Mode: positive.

{"spectrumId": "S1", "charge": "1+", "parentMz": 214.1203, "productMz": [80.0188,81.0699,88.0756,89.0118,93.0574,93.0703,95.0855,98.0965,100.1123,105.0703,109.1016,119.0857,121.1015,144.0807,161.1327,169.1700,179.1437,186.0915,196.0842,214.1207], "ab": [2,3,3,2,7,3,6,3,15,4,3,6,11,5,16,5,4,7,4,100], "annotation": ["","C6H9+","C4H10NO+","","C6H7N+•","C7H9+","C7H11+","C6H12N+","C6H14N+","C8H9+","C8H13+","C9H11+ loss of C3H6NNaO","C9H13+ loss of C3H4NNaO","C10H10N+ loss of C2H7NaO","C12H17+ loss of NNaO","","","","","C12H17NNaO+ (precursor)"]}
Tentative composition C12H17NNaO+. (p = 0.55). RT 483 s.

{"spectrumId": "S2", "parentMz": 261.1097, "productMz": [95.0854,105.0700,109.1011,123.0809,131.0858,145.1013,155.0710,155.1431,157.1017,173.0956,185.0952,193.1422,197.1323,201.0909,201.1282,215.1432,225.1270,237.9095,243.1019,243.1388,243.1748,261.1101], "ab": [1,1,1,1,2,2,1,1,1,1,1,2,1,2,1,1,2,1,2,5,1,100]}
The ion is C13H18NaO4+. This ion alone may not settle the call. RT 483 s.

{"spectrumId": "S3", "charge": "1+", "parentMz": 265.2274, "productMz": [95.0857,99.0442,105.0700,107.0854,109.1011,119.0493,119.0857,133.1012,145.1011,149.0962,159.1174,161.0964,173.0958,187.1482,192.1384,205.1221,205.1594,207.1016,229.1596,234.1938,247.1327,247.1693], "ab": [3,7,3,3,3,25,3,3,4,3,3,4,3,4,100,4,3,16,3,4,3,8], "annotation": ["","","","","","C8H7O+","","","","","","","","","C12H18NO+ loss of C4H11N","","","","","","",""]}
Tentative composition C16H29N2O+. This spectrum alone may not be enough to confirm it. (p = 0.70). RT 483 s.

{"spectrumId": "S4", "charge": "1+", "parentMz": 458.2020, "productMz": [83.0492,111.0441,115.0754,129.0548,143.0702,149.0235,155.0703,161.0806,163.0393,187.0966,193.0497,207.0650,237.0759,281.1022,365.1239,409.1498,423.1649], "ab": [4,13,8,5,4,7,29,3,4,46,30,8,100,36,3,34,13], "annotation": ["","C6H7O2+","C6H11O2+","C6H9O3+","C7H11O3+","C8H5O3+","C8H11O3+","","","C9H15O4+","C10H9O4+","C11H11O4+","C12H13O5+","C14H17O6+","","C20H25O9+ loss of CH7NO","C21H27O9+ loss of H2O + NH3"]}
Likely formula C21H28O10 ([M+NH4]+, ion C21H32NO10+). (p = 0.87). RT 485 s.

{"spectrumId": "S5", "charge": "1+", "parentMz": 249.2060, "productMz": [93.0700,99.0805,101.0964,107.0856,109.0649,111.0441,115.0754,115.1118,117.0911,121.1015,122.1090,155.0705,161.0810,168.9512,171.1170,173.0963,173.1539,189.1276,203.1436,213.1268,217.1073,231.1385], "ab": [24,13,22,39,16,32,30,28,100,22,55,16,14,20,13,18,25,13,13,17,14,21], "annotation": ["C7H9+","C6H11O+","C6H13O+","C8H11+","C7H9O+","","C6H11O2+","C7H15O+","C6H13O2+","C9H13+","","","","","","","C10H21O2+ loss of C3H8O2","","","","",""]}
Likely formula C13H28O4 ([M+H]+, ion C13H29O4+). Class: Organooxygen compounds. This scan alone may not settle the call. (p = 0.84). RT 486 s.

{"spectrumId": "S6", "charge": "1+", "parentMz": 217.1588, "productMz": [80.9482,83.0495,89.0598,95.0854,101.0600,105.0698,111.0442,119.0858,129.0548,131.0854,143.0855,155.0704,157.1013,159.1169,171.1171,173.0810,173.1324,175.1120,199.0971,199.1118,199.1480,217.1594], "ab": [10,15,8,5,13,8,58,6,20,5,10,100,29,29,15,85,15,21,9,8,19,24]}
The ion is C15H21O+. Much of the strong signal is not assigned to this ion. RT 487 s.

{"spectrumId": "S7", "charge": "1+", "parentMz": 317.2800, "productMz": [109.1013,155.1067,172.1334,173.1174], "ab": [8,14,100,20], "annotation": ["C8H13+","C9H15O2+","C9H18NO2+","C9H17O3+"]}
Tentative composition C17H37N2O3+. This ion alone may not settle the call. (p = 0.73). RT 488 s.

{"spectrumId": "S8", "parentMz": 530.2595, "productMz": [83.0857,89.0598,99.0441,101.0962,117.0909,129.0903,131.1066,133.0862,135.0806,145.1226,149.0959,155.0697,177.1123,189.1487,203.1646,305.7693,453.1741,461.1082,481.9091], "ab": [10,100,8,17,7,4,11,18,4,46,5,4,5,21,4,5,4,4,5], "annotation": ["C6H11+","C4H9O2+","C5H7O2+","C6H13O+","C6H13O2+","","C7H15O2+","C6H13O3+","C9H11O+","C8H17O2+","C10H13O+","C8H11O3+","C8H17O4+","C10H21O3+","C11H23O3+","","","",""]}
Likely formula C25H36O11 ([M+NH4]+, ion C25H40NO11+). This scan alone may not settle the call. (p = 0.90). RT 489 s.

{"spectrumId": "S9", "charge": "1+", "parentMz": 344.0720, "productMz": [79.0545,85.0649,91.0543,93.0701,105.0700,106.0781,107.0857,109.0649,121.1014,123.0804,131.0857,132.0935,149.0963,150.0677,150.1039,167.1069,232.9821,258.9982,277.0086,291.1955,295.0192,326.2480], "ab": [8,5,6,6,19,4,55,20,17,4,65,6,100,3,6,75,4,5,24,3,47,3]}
By mass alone: 131.0857 C10H11+, 121.1014 C9H13+, 109.0649 C7H9O+, 107.0857 C8H11+, 105.0700 C8H9+, 93.0701 C7H9+, 91.0543 C7H7+, 79.0545 C6H7+. Ranked ion formulas (unconfirmed): C15H19ClNO4S+ (100% of fragment height). RT 490 s.

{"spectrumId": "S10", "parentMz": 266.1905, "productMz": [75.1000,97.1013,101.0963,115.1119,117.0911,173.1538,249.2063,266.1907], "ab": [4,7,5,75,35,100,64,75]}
By mass alone: 173.1538 C10H21O2+, 117.0911 C6H13O2+, 115.1119 C7H15O+, 101.0963 C6H13O+. RT 492 s.

{"spectrumId": "S11", "charge": "1+", "parentMz": 266.2328, "productMz": [75.1001,97.1014,101.0962,115.1119,117.0911,173.1539,231.1958,249.2064], "ab": [4,7,4,73,39,100,2,70], "annotation": ["","C7H13+","","C7H15O+ (*C(C)COCCCC)","C6H13O2+ (*CC(C)OCC(C)O)","C10H21O2+ (*C(C)COC(C)COCCCC)","","C13H29O4+ loss of NH3"]}
Likely Tri(propylene glycol) butyl ether, CCCCOCC(C)OCC(C)OCC(C)O (C13H28O4, [M+NH4]+). Class: Organooxygen compounds. (p = 0.71). RT 493 s.
Ranked candidates for C13H28O4 [M+NH4]+: 0.71 Tri(propylene glycol) butyl ether, CCCCOCC(C)OCC(C)OCC(C)O; 0.08 3-[3-(3-butoxypropoxy)propoxy]propan-1-ol, CCCCOCCCOCCCOCCCO; 0.21 something else

{"spectrumId": "S12", "charge": "1+", "parentMz": 294.2641, "productMz": [95.0857,97.1018,101.0965,105.0699,107.0856,115.1119,117.0912,121.1011,137.0962,149.1330,157.0498,165.0910,171.1383,173.1539,231.1396,249.2064,258.2230,259.1338,276.2002,277.0900,277.1440,294.2625], "ab": [5,4,7,5,7,73,31,5,5,5,6,13,33,100,6,85,6,9,4,7,15,4], "annotation": ["C7H11+","C7H13+","C6H13O+","C8H9+","C8H11+","C7H15O+","C6H13O2+","C9H13+","C9H13O+","C11H17+","","","","","","C13H29O4+ loss of C2H7N","","","","","","C15H36NO4+ (precursor)"]}
Likely formula C15H32O4 ([M+NH4]+, ion C15H36NO4+). (p = 0.90). RT 493 s.
Ranked candidates for C15H32O4 [M+NH4]+: 0.11 1-[2-[2-(2-ethoxypropoxy)propoxy]propoxy]butane, CCCCOCC(C)OCC(C)OCC(C)OCC; 0.89 something else

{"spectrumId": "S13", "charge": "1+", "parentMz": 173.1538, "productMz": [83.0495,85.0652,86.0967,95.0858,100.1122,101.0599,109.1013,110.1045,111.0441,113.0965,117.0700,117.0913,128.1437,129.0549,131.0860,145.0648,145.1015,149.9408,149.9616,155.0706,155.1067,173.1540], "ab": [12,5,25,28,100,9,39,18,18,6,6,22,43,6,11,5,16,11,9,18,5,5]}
Precursor loses C4H8 to 117.0913. By mass alone: 128.1437 C8H18N+, 117.0913 C6H13O2+, 113.0965 C7H13O+, 101.0599 C5H9O2+, 100.1122 C6H14N+, 85.0652 C5H9O+. RT 494 s.

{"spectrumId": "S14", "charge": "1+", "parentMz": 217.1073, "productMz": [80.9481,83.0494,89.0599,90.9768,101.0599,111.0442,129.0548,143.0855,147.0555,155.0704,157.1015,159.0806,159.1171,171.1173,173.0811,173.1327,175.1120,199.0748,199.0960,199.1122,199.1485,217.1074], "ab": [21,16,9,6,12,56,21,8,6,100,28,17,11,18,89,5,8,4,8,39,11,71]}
Ranked ion formulas (unconfirmed): C10H17O5+ (51% of fragment height). The first would be C10H16O5 as [M+H]+. If C10H17O5+: fragment formulas: 199.0960 C10H15O4+, 173.0811 C8H13O4+, 155.0704 C8H11O3+, 129.0548 C6H9O3+, 111.0442 C6H7O2+, 101.0599 C5H9O2+, 89.0599 C4H9O2+, 83.0494 C5H7O+. RT 495 s.

{"spectrumId": "S15", "charge": "1+", "parentMz": 180.1020, "productMz": [108.0808,120.0445,134.0603,137.0473,152.0708,165.0787,180.1021], "ab": [3,4,2,22,90,21,100], "annotation": ["","C7H6NO+ loss of C3H8O","","C7H7NO2+•","C8H10NO2+ loss of C2H4","C9H11NO2+•","C10H14NO2+ (precursor)"]}
Tentatively ethyl 4-(methylamino)benzoate, CCOC(=O)c1ccc(NC)cc1 (C10H13NO2, [M+H]+). (p = 0.54). RT 496 s.
Ranked candidates for C10H13NO2 [M+H]+: 0.54 ethyl 4-(methylamino)benzoate, CCOC(=O)c1ccc(NC)cc1; 0.46 something else

{"spectrumId": "S16", "charge": "1+", "parentMz": 312.2535, "productMz": [95.0856,107.0855,109.1014,111.0806,119.0856,121.1015,133.1014,147.1170,161.1328,163.1484,173.1327,177.1639,189.1640,191.1433,203.1795,207.1747,213.1640,221.1906,231.1748,249.1240,249.1853,267.1959], "ab": [4,2,4,4,11,3,6,7,3,4,6,3,18,5,6,18,7,4,34,3,100,28], "annotation": ["C7H11+","","C8H13+","","C9H11+","","C10H13+","C11H15+","","C12H19+","","","","","C15H23+","C14H23O+","C16H21+ loss of C2H13NO3","","C16H23O+ loss of C2H11NO2","","C16H25O2+ loss of C2H9NO","C16H27O3+ loss of C2H7N"]}
Likely formula C18H30O3 ([M+NH4]+, ion C18H34NO3+). (p = 0.88). RT 497 s.

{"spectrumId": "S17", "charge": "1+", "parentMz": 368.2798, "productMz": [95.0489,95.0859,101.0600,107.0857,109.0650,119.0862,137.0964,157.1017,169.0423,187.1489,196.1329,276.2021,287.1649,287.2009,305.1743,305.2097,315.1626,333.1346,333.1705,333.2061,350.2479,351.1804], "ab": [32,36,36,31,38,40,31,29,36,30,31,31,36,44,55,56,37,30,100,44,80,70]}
Tentative composition C21H38NO4+. RT 498 s.

{"spectrumId": "S18", "charge": "1+", "parentMz": 498.2337, "productMz": [80.9479,89.0601,89.0715,97.0650,106.0836,111.0444,115.0757,117.0912,119.0855,149.0232,155.0705,173.0811,175.1333,191.8726,194.1038,216.8193,217.1071,261.1339,305.1598,453.1765,498.2295], "ab": [5,9,5,8,4,8,34,9,4,8,63,29,5,5,5,4,25,31,6,100,25], "annotation": ["","C4H9O2+","","C6H9O+","","C6H7O2+","C6H11O2+","C6H13O2+","C9H11+","C8H5O3+","C8H11O3+","C8H13O4+","C9H19O3+","","","","C10H17O5+","C12H21O6+","C14H25O7+","C22H29O10+ loss of C2H7N","C24H36NO10+ (precursor)"]}
Tentative composition C24H36NO10+. This scan alone may not settle the call. (p = 0.74). RT 501 s.

{"spectrumId": "S19", "charge": "1+", "parentMz": 410.1813, "productMz": [93.0702,95.0856,101.0597,109.0648,123.0803,133.1016,137.0961,147.0799,147.1174,149.0592,155.1438,165.0909,183.1022,217.1062,247.1321,262.7217,324.7537,365.1237,392.2962], "ab": [24,32,22,23,32,24,18,17,24,17,22,37,91,100,22,17,21,18,58], "annotation": ["C7H9+","C7H11+","C5H9O2+","C7H9O+","C8H11O+","C10H13+","C9H13O+","C10H11O+","C11H15+","C9H9O2+","C10H19O+","C10H13O2+","C10H15O3+","","","","","C18H21O8+ loss of C2H7N",""]}
Tentative composition C20H28NO8+. (p = 0.56). RT 503 s.

{"spectrumId": "S20", "charge": "1+", "parentMz": 454.2075, "productMz": [83.0492,101.0598,111.0442,127.0752,149.0238,150.0267,155.0704,156.0736,173.0813,193.0497,194.0531,217.1072,237.0752,238.0794,256.0901,261.1336,281.1027,282.1060,366.1285,409.1495,410.1532,436.3240], "ab": [18,6,14,7,38,18,100,50,12,81,49,18,22,22,7,34,8,20,8,23,24,6], "annotation": ["C5H7O+","C5H9O2+","C6H7O2+","C7H11O2+","C8H5O3+","","C8H11O3+","","C8H13O4+","C10H9O4+","","C10H17O5+","C12H13O5+","","","C12H21O6+","C14H17O6+","","","C20H25O9+ loss of C2H7N","",""]}
Tentative composition C22H32NO9+. This ion alone may not settle the call. (p = 0.54). RT 510 s.

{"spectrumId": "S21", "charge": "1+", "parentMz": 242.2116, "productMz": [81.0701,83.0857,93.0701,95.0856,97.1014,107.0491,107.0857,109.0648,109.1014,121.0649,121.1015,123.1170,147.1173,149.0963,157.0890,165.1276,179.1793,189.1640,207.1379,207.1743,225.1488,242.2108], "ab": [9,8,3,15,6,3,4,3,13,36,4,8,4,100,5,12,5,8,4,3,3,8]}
The ion is C14H28NO2+. RT 514 s.

{"spectrumId": "S22", "parentMz": 229.0684, "productMz": [81.0702,91.0543,95.0856,100.1121,101.1156,109.1012,143.0860,169.1015,181.1015,183.1169,187.1117,197.0424,201.0365,211.0750,211.1117,211.1712,212.0657,229.0685], "ab": [2,7,4,5,3,4,2,9,4,4,4,10,3,5,5,2,100,93], "annotation": ["","C7H7+","","","","","","C13H13+ loss of COS","","","","C13H9S+ loss of CH4O","","","","","C14H12S+•","C14H13OS+ (precursor)"]}
Likely formula C14H12OS ([M+H]+, ion C14H13OS+). (p = 0.74). RT 515 s.
Ranked candidates for C14H12OS [M+H]+: 0.16 2,8-dimethyldibenzothiophene 5-oxide, Cc1ccc2c(c1)-c1cc(C)ccc1S2=O; 0.05 2-methyl-9H-thioxanthene 10-oxide, Cc1ccc2c(c1)Cc1ccccc1S2=O; 0.03 2-methylsulfinyl-9H-fluorene, CS(=O)c1ccc2c(c1)Cc1ccccc1-2; 0.03 3,7-dimethyldibenzothiophene 5-oxide, Cc1ccc2c(c1)S(=O)c1cc(C)ccc1-2; 0.73 something else

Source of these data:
Source given for the study: environmental samples
Acquired on: Q Exactive
Material: reef water dissolved organic matter
Setting: coral reef
Study: Moorea2021 Diel PearlJam Recharge
